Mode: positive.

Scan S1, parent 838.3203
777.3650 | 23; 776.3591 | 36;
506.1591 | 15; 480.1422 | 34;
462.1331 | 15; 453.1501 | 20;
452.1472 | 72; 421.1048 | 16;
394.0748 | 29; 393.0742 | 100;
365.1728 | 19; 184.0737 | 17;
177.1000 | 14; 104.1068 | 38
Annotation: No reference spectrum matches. Formula: undetermined. Small ions: 104.1068 C5H14NO+. Elutes at 19.1 min.

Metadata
Source given for the study: environmental samples
Mass spectrometer: Q Exactive
Preparation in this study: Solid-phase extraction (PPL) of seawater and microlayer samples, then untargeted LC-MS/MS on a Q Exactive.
Material: total organic matter
Extract: solid-phase extraction (PPL)
Setting: seaspray mesocosm
Dataset: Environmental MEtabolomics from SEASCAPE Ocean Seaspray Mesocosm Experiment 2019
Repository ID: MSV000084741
